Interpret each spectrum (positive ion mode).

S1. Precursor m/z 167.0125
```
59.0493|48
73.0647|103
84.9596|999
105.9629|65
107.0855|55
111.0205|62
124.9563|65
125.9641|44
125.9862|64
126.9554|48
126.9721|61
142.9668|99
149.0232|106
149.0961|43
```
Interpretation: Unknown. tR 7.8 min.

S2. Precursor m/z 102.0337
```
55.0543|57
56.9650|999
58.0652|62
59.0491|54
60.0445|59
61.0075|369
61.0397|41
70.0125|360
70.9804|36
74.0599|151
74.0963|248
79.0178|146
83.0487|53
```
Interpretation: Best ion formula, uncertain: C7H4N+. This ion alone may not settle the call. tR 7.8 min.

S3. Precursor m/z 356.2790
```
118.0776|197 C9H10+•
123.0440|94 C7H7O2+
139.0394|98 C7H7O3+
159.0804|26
159.1169|31
160.1245|49
161.0958|999 C11H13O+
162.0992|34
175.1120|40 C12H15O+
176.1194|400 C12H16O+•
177.0910|485 C11H13O2+
178.0934|25
249.1846|813
250.1886|48
```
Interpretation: Tentatively 1,4-bis(2-tert-butylperoxypropan-2-yl)benzene, CC(C)(C)OOC(C)(C)c1ccc(C(C)(C)OOC(C)(C)C)cc1 (C20H34O4, [M+NH4]+). Confidence 0.57. tR 7.4 min.
Candidates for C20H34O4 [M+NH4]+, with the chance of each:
1,4-bis(2-tert-butylperoxypropan-2-yl)benzene, CC(C)(C)OOC(C)(C)c1ccc(C(C)(C)OOC(C)(C)C)cc1 (0.57)
something else (0.43)

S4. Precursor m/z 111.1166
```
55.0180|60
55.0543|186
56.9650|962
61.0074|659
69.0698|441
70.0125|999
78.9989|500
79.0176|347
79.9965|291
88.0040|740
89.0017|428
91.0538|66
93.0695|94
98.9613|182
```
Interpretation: Best ion formula, uncertain: C8H15+. The call may need more than this one scan. Much of the strong signal is not assigned to this ion. tR 7.6 min.

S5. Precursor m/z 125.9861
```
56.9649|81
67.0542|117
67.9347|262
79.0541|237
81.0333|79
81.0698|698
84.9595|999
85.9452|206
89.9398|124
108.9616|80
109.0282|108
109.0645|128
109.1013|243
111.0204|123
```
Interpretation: Not annotated. tR 7.3 min.

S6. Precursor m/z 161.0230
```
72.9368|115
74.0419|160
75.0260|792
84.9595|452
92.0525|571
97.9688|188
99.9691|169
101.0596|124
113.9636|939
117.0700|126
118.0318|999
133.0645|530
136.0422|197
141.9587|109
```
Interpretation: Not annotated. tR 7.4 min.

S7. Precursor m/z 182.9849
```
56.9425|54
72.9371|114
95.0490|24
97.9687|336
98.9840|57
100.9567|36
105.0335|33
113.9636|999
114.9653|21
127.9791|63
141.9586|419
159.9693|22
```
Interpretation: Reads as inorganic or metal-containing ion. Confidence 0.80. tR 7.3 min.

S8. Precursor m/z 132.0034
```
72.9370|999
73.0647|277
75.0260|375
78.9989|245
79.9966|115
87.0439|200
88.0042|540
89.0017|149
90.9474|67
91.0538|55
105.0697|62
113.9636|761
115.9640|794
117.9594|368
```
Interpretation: Unassigned. tR 7.6 min.

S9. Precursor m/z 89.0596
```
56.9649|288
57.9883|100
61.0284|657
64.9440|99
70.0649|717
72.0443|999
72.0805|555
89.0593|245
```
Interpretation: Precursor loses C2H4 to 61.0284. By mass alone: 61.0284 C2H5O2+. tR 7.8 min.

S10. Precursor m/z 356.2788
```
118.0775|228 C9H10+•
123.0440|39
133.1010|33
159.0807|36
160.1244|74
161.0959|999 C11H13O+
175.1117|34
176.1197|345 C12H16O+•
177.0907|437 C11H13O2+
249.1586|30
249.1845|878
249.2088|33
250.1886|119
315.0432|32
```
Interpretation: Tentatively 1,4-bis(2-tert-butylperoxypropan-2-yl)benzene, CC(C)(C)OOC(C)(C)c1ccc(C(C)(C)OOC(C)(C)C)cc1 (C20H34O4, [M+NH4]+). Confidence 0.57. tR 7.7 min.
Candidates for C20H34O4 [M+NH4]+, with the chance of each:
1,4-bis(2-tert-butylperoxypropan-2-yl)benzene, CC(C)(C)OOC(C)(C)c1ccc(C(C)(C)OOC(C)(C)C)cc1 (0.57)
something else (0.43)

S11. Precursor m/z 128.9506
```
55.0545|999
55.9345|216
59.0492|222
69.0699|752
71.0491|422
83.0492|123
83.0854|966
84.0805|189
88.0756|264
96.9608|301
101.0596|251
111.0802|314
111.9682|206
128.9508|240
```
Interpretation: Not annotated. tR 7.8 min.

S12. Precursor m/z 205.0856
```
57.0700|109 C4H9+
96.9607|110
123.0439|374 C7H7O2+
135.0438|118 C8H7O2+
139.0385|111 C7H7O3+
145.9294|155
149.0232|999 C8H5O3+
150.0302|107 C8H6O3+•
151.0384|78 C8H7O3+
163.9400|108
165.0200|209
174.0252|83
176.9852|150
188.9855|85
```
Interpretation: Best ion formula, uncertain: C12H13O3+. Confidence 0.86. tR 7.6 min.

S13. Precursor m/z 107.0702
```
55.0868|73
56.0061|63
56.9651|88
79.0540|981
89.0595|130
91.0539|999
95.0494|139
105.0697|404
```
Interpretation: Composition C4H11O3+; not identified further. A better scan would help confirm this. Much of the strong signal is not assigned to this ion. tR 7.6 min.

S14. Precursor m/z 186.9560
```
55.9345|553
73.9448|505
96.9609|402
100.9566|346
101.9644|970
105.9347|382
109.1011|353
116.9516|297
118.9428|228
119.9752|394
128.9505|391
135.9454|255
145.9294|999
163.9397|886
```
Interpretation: Reads as inorganic or metal-containing ion. Confidence 0.80. tR 7.7 min.

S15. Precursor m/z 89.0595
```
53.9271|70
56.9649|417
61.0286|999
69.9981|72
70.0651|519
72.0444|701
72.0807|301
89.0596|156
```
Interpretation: Precursor loses C2H4 to 61.0286. By mass alone: 61.0286 C2H5O2+. tR 7.3 min.

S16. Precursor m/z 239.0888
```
59.0493|281 C3H7O+
77.0380|45 C6H5+
84.0242|41
89.0596|42 C4H9O2+
90.0667|35
91.0540|97 C7H7+
105.0334|999 C7H5O+
123.0438|52 C7H7O2+
163.0753|618 C10H11O2+
164.0786|47
173.0472|40
239.0892|176 precursor
```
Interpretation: Tentatively Lactone G (AA-DEG), O=C1CCCCC(=O)OCCOCCO1 (C10H16O5, [M+Na]+). This ion alone may not settle the call. Confidence 0.62. tR 7.8 min.

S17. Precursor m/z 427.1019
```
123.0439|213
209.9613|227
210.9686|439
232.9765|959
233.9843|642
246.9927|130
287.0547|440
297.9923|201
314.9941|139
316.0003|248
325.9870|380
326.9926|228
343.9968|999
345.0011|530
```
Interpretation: Composition C22H19O9+; not identified further. A better scan would help confirm this. Much of the strong signal is not assigned to this ion. tR 7.7 min.

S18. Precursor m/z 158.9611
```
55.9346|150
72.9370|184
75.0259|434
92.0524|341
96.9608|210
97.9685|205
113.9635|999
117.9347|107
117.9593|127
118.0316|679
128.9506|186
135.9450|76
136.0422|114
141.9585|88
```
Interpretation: Reads as inorganic or metal-containing ion. Confidence 0.80. tR 7.6 min.

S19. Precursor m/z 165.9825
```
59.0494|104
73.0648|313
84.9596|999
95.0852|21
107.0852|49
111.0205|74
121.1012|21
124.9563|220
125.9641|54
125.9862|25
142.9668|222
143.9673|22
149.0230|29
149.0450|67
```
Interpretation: Reads as inorganic or metal-containing ion. Confidence 0.80. tR 7.3 min.

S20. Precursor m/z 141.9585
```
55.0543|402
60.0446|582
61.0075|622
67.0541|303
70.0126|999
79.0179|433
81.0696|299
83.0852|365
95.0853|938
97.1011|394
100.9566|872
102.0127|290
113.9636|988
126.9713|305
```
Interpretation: Likely iron adduct ion: FeC3H4NO2+. Confidence 0.97. tR 7.8 min.

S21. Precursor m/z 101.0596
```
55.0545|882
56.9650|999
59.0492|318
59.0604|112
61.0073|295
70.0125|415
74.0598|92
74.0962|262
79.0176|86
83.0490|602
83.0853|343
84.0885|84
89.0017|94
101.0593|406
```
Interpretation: Composition C5H9O2+; not identified further. May be an in-source fragment. tR 7.7 min.

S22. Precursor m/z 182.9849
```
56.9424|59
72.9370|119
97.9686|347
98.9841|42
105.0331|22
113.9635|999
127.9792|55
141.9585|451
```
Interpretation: Reads as inorganic or metal-containing ion. Confidence 0.80. tR 7.8 min.

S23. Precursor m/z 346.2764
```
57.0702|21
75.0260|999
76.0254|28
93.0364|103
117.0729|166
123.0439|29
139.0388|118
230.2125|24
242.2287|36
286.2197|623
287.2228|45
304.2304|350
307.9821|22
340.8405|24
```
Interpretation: Precursor loses C3H6 to 304.2304. By mass alone: 139.0388 C7H7O3+. tR 7.5 min.

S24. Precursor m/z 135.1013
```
73.0647|999 C4H9O+ from *CCOCC
74.0678|34
75.0259|39
89.0596|234 C4H9O2+
92.0524|29
107.0488|29
117.0909|36
118.0315|90
```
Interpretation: [M+H]+ of C6H14O3, probably 2-(2-Ethoxyethoxy)ethanol, CCOCCOCCO. Confidence 0.80. tR 7.5 min.
Candidates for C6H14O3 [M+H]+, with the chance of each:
2-(2-Ethoxyethoxy)ethanol, CCOCCOCCO (0.80)
something else (0.20)

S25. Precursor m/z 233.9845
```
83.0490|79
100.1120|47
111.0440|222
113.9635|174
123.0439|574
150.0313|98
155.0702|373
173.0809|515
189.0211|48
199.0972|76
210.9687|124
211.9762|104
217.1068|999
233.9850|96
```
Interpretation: Not annotated. tR 7.7 min.

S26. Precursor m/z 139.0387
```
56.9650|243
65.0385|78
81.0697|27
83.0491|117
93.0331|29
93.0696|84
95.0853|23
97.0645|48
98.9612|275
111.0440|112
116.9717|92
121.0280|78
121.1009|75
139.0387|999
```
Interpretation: Composition C7H7O3+; not identified further. tR 7.3 min.

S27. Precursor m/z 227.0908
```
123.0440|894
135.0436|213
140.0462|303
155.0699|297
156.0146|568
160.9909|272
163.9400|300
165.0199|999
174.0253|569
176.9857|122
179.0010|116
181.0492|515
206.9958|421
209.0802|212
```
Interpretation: Likely formula C11H14O5 ([M+H]+, ion C11H15O5+). Much of the strong signal is not assigned to this ion. tR 7.5 min.

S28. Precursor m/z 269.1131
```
71.9281|72
95.0854|71 C7H11+
153.9348|59
177.0907|264 C11H13O2+
195.1019|244 C11H15O3+
196.1019|62
224.0552|999 C10H10NO5+
225.0592|74
```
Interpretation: Best ion formula, uncertain: C12H17N2O5+. Confidence 0.70. tR 7.4 min.

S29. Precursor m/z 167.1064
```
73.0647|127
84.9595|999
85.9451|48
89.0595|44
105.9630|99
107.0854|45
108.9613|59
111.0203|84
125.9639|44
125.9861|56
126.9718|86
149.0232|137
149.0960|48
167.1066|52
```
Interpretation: Likely formula C10H14O2 ([M+H]+, ion C10H15O2+). Much of the strong signal is not assigned to this ion. tR 7.8 min.

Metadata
The study covers: Aspergillaceae sp., Meruliaceae sp.
MS platform: Q Exactive Plus
Method: reverse phase LC-MS/MS, Q Exactive Plus
Material: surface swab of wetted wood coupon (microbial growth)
Extract: ethanol swab extract
Dataset: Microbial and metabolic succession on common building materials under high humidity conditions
